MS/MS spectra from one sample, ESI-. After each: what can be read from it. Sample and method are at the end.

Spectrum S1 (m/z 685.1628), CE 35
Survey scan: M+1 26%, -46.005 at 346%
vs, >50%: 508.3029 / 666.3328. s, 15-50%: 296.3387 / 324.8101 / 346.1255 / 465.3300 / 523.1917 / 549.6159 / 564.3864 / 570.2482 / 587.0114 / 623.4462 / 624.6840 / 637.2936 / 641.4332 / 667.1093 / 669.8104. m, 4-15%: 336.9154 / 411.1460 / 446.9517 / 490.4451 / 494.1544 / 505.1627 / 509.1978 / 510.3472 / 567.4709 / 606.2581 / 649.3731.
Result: Tentative composition C29H33O19-. Much of the strong signal is not assigned to this ion. RT = 37.2 min

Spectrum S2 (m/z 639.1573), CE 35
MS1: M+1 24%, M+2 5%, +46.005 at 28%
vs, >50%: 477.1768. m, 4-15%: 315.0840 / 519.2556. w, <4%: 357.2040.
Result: [M-H]- of C28H32O17; a weak lead is Isorhamnetin-3,7-di-O-glucoside, COc1cc(-c2oc3cc(OC4OC(CO)C(O)C(O)C4O)cc(O)c3c(=O)c2OC2OC(CO)C(O)C(O)C2O)ccc1O or something close to it. RT = 37.2 min.
Fragment ions: 477.1768 C24H29O10-

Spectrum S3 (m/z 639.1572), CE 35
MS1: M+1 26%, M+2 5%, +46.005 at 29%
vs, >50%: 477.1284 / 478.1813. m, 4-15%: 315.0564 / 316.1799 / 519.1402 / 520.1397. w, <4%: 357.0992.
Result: Tentative composition C28H31O17-. This ion alone may not settle the call. RT = 37.2 min

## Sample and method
Listed for the study as a whole: Petroselinum crispum, blank sample
Instrument: LTQ-FT (Thermo Fisher Scientific)
Sample metadata: tissue: shoot; organism: Petroselinum crispum; cultivar: Paramount; treatment: greenhouse grown, 34S labeled
Study: LC-MS analysis of parsley
Repository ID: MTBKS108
